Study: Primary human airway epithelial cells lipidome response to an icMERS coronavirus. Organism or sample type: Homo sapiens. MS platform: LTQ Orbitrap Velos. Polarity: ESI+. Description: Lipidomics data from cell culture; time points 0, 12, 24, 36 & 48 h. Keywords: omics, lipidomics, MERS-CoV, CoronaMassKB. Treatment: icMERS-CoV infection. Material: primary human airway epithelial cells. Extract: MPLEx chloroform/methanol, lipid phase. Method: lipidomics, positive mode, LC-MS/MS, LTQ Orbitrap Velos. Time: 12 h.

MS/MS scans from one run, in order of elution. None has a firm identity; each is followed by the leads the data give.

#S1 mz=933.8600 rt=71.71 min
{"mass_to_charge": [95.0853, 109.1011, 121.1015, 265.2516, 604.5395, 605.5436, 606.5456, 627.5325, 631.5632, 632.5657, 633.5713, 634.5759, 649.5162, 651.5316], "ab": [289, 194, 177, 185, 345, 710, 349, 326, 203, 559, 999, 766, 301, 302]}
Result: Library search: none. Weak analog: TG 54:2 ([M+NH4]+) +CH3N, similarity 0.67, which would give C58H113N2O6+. No formula scored well. By mass alone: 121.1015 C9H13+, 109.1011 C8H13+, 95.0853 C7H11+.

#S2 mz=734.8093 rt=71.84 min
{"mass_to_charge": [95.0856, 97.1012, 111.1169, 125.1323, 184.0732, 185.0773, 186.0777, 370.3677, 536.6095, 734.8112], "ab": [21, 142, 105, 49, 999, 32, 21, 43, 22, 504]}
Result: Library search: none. No formula scored well. By mass alone: 111.1169 C8H15+, 97.1012 C7H13+.

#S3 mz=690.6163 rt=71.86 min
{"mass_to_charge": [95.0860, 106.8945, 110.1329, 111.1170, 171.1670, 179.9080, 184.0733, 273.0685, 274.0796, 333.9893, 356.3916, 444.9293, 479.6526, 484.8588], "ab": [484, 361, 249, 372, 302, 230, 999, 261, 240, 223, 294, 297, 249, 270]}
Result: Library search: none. Candidate ion formulas, none certain: C40H85NO5P+ 0.10. By mass alone: 111.1170 C8H15+, 95.0860 C7H11+.

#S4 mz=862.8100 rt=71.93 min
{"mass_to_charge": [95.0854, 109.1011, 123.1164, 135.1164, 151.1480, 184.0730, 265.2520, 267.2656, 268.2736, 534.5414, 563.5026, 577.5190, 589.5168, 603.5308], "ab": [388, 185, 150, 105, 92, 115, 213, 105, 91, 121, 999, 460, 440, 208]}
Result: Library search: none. No formula scored well. By mass alone: 151.1480 C11H19+, 135.1164 C10H15+, 123.1164 C9H15+, 109.1011 C8H13+, 95.0854 C7H11+.

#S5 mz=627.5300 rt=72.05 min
{"mass_to_charge": [265.1878, 271.2536, 339.2886, 340.2096, 341.2966, 345.3683, 391.4074, 496.5710, 553.5797, 609.5715], "ab": [30, 70, 999, 25, 101, 33, 25, 32, 20, 59], "label": ["", "", "C21H39O3+", "", "", "", "", "", "", ""]}
Result: Tentative composition C41H71O4+.

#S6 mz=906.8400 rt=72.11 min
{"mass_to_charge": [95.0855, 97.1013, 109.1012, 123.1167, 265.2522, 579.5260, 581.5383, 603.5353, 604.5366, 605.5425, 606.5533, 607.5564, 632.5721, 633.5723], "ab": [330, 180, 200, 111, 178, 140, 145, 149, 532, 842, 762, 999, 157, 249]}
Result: Tentative composition C57H110NO6+. The selected precursor is its M+2 isotope peak.

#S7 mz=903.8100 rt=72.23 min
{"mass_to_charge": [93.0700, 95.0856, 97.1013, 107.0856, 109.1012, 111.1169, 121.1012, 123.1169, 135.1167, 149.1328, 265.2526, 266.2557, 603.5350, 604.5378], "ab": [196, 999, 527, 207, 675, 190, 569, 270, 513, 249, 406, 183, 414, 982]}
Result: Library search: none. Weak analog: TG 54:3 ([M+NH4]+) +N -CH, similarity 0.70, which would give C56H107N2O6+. No formula scored well. By mass alone: 149.1328 C11H17+, 135.1167 C10H15+, 123.1169 C9H15+, 121.1012 C9H13+, 111.1169 C8H15+, 109.1012 C8H13+, 107.0856 C8H11+, 97.1013 C7H13+, 95.0856 C7H11+, 93.0700 C7H9+.

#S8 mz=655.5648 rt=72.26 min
{"mass_to_charge": [91.0544, 93.0700, 95.0856, 97.1013, 105.0700, 107.0856, 109.1013, 121.1012, 123.1169, 135.1168, 149.1325, 205.1952, 265.2527, 655.5663], "ab": [97, 426, 570, 230, 113, 302, 328, 448, 139, 382, 163, 119, 223, 999], "label": ["C7H7+", "C7H9+", "C7H11+", "C7H13+", "C8H9+", "C8H11+", "C8H13+", "C9H13+", "C9H15+", "C10H15+", "C11H17+", "C15H25+", "C18H33O+", "precursor"]}
Result: Likely formula C43H76O5 ([M+H-H2O]+, ion C43H75O4+).

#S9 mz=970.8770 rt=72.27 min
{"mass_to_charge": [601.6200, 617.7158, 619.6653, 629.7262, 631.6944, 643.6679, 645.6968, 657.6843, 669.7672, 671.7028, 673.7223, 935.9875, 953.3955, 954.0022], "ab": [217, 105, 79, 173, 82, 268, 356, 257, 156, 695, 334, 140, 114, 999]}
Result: Tentative composition C62H116NO6+.

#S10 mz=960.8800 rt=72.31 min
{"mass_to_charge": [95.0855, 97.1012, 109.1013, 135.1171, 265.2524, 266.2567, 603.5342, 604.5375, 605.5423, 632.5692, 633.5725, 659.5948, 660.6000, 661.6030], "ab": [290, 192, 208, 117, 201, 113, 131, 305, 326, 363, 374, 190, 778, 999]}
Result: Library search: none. No formula scored well. By mass alone: 135.1171 C10H15+, 109.1013 C8H13+, 97.1012 C7H13+, 95.0855 C7H11+.

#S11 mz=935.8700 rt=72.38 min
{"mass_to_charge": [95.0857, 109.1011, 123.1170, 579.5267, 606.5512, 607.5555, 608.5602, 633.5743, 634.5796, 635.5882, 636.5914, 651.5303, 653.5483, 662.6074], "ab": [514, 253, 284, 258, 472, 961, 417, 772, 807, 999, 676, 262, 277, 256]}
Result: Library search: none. No formula scored well. By mass alone: 123.1170 C9H15+, 109.1011 C8H13+, 95.0857 C7H11+.

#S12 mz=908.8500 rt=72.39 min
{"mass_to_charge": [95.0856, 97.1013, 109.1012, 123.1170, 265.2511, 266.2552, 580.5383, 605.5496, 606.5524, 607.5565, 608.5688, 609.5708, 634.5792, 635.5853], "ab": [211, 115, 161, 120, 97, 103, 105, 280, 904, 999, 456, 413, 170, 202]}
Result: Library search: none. No formula scored well. By mass alone: 123.1170 C9H15+, 109.1012 C8H13+, 97.1013 C7H13+, 95.0856 C7H11+.

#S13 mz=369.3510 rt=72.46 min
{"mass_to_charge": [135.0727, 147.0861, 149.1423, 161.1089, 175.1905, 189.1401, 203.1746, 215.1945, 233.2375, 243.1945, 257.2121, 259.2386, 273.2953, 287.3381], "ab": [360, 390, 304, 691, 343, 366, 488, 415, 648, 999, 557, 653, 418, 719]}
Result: Ion formula C27H45+; adduct and structure open. A better scan would help confirm this. Much of the strong signal is not assigned to this ion.

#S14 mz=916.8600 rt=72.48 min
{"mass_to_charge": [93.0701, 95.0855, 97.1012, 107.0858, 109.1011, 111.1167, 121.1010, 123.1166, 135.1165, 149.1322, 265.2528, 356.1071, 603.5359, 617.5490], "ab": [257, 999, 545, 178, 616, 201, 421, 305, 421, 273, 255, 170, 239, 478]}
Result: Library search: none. No formula scored well. By mass alone: 149.1322 C11H17+, 135.1165 C10H15+, 123.1166 C9H15+, 121.1010 C9H13+, 111.1167 C8H15+, 109.1011 C8H13+, 107.0858 C8H11+, 97.1012 C7H13+, 95.0855 C7H11+, 93.0701 C7H9+.

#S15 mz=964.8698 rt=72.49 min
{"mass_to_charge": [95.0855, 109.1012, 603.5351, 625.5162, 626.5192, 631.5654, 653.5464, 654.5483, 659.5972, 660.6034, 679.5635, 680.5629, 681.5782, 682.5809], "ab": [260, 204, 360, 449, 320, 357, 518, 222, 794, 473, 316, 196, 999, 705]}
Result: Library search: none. No formula scored well. By mass alone: 109.1012 C8H13+, 95.0855 C7H11+.
